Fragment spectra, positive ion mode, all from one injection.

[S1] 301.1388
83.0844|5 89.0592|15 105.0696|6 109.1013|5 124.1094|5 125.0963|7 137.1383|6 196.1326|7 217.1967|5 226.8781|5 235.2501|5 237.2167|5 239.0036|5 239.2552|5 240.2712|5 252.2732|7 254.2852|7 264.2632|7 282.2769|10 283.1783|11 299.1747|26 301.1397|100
Ion formula probably C16H22NaO4+. This scan alone may not settle the call. tR 4.9 min.

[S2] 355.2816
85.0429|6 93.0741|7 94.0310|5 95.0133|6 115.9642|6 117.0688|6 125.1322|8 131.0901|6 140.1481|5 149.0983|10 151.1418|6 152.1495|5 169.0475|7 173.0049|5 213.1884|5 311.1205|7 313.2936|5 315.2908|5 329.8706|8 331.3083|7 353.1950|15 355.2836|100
Ion formula probably C19H40NaO4+. This ion alone may not settle the call. tR 5.2 min.

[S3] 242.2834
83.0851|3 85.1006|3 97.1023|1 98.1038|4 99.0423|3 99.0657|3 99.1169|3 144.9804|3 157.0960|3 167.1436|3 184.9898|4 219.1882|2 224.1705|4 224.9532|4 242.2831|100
The ion is C16H36N+. This scan alone may not settle the call. tR 5.2 min.

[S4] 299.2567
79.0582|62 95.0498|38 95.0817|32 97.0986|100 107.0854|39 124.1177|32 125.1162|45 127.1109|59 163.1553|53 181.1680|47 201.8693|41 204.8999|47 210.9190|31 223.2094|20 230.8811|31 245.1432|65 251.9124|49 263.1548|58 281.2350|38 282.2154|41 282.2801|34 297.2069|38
Ion formula probably C18H35O3+. This scan alone may not settle the call. Much of the strong signal is not assigned to this ion. tR 5.2 min.

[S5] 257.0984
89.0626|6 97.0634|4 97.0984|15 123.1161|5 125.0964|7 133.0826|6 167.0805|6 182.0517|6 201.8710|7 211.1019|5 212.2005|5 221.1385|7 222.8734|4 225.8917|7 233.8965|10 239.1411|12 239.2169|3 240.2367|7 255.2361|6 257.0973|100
By mass alone: 125.0964 C8H13O+. No confident formula. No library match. tR 5.2 min.

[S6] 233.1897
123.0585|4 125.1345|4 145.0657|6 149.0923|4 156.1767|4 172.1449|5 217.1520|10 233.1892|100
The ion is C16H25O+. This scan alone may not settle the call. tR 5.6 min.

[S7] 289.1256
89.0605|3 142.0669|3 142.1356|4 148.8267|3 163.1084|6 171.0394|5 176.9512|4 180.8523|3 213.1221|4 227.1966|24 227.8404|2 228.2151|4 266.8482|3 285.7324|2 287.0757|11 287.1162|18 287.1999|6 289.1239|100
By mass alone: 89.0605 C4H9O2+. No confident formula. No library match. tR 5.6 min.

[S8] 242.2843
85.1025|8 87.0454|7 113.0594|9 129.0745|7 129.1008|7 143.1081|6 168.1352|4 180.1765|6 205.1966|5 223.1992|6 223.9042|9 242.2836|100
The ion is C16H36N+. tR 5.7 min.

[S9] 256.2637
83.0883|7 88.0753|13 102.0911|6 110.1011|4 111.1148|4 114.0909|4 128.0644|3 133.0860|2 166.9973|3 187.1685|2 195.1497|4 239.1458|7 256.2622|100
Ion C16H34NO+, likely [M+H]+ of C16H33NO; structure open. tR 5.8 min.

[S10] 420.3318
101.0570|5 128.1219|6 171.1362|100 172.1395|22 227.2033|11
Ion formula probably C22H46NO6+. This scan alone may not settle the call. Much of the strong signal is not assigned to this ion. tR 5.9 min.

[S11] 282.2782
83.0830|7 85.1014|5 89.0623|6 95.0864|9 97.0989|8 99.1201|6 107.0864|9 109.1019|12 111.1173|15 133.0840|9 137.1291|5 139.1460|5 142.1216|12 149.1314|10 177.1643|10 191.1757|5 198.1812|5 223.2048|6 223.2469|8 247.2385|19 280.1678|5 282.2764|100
Precursor loses C3H9N to 223.2048. By mass alone: 111.1173 C8H15+, 109.1019 C8H13+, 95.0864 C7H11+, 85.1014 C6H13+. No confident formula. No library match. tR 6.0 min.

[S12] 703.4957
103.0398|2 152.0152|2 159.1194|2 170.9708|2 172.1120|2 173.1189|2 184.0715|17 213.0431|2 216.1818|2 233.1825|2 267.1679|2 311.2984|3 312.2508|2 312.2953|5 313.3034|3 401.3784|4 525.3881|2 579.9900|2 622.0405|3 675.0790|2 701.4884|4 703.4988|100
By mass alone: 172.1120 C12H14N+, 103.0398 C4H7O3+. No confident formula. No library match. tR 6.4 min.

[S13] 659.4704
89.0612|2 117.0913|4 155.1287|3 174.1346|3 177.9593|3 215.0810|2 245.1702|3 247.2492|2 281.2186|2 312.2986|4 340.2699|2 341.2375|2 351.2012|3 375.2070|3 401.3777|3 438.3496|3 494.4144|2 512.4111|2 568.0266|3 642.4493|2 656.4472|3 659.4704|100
The ion is C34H68NaO10+. This ion alone may not settle the call. tR 6.5 min.

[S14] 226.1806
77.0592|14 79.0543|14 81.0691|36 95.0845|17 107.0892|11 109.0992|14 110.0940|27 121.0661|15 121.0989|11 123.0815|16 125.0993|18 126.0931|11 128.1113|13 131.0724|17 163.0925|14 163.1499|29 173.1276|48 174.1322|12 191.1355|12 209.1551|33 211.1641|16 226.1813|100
The ion is C13H24NO2+. tR 6.5 min.

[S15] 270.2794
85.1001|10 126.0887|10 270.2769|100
Ion formula probably C17H36NO+. This scan alone may not settle the call. Estimated probability 0.83. tR 6.5 min.
Peak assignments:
85.1001 C6H13+
270.2769 C17H36NO+ (precursor)

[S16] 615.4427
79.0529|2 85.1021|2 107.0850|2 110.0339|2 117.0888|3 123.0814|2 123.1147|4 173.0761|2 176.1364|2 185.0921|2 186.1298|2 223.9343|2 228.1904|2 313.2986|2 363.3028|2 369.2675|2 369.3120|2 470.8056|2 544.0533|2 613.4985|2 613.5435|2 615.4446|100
Ion formula probably C32H64NaO9+. This ion alone may not settle the call. tR 6.5 min.

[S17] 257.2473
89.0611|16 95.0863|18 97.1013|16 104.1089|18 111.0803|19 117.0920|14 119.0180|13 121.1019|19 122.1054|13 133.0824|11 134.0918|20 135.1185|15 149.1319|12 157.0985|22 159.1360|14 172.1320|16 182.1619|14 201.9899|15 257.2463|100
Ion formula probably C16H33O2+. tR 6.6 min.

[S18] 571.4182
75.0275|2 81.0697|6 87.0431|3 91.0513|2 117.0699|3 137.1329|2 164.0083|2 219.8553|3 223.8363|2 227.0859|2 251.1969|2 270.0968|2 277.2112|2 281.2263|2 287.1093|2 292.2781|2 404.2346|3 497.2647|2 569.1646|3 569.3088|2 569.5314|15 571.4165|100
The ion is C30H60NaO8+. This ion alone may not settle the call. tR 6.6 min.

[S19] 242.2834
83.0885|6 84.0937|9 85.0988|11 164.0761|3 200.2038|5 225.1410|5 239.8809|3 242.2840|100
Ion formula probably C16H36N+. tR 6.7 min.

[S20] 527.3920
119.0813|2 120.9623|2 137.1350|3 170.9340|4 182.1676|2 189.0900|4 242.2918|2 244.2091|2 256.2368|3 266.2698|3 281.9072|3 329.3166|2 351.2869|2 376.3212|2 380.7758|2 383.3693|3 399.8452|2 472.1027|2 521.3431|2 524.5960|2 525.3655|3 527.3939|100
The ion is C28H56NaO7+. This ion alone may not settle the call. tR 6.7 min.

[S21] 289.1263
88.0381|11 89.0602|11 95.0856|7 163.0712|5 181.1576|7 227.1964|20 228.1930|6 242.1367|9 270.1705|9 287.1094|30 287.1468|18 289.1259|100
By mass alone: 95.0856 C7H11+, 89.0602 C4H9O2+. No confident formula. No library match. tR 6.7 min.

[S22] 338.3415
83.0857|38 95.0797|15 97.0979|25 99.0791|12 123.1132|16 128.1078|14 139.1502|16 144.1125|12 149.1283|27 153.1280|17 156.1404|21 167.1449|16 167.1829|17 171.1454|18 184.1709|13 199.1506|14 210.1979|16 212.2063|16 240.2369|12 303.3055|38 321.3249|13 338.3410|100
Ion C22H44NO+, likely [M+H]+ of C22H43NO; structure open. tR 6.8 min.

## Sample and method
Mass spectrometer: maXis
Study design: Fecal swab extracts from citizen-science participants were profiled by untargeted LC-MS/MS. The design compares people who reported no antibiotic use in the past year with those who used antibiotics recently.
Run type: blank
Method: RP C18 LC-MS/MS positive, maXis qTOF
Study: AMG 500 antibiotics 09222016
Accession: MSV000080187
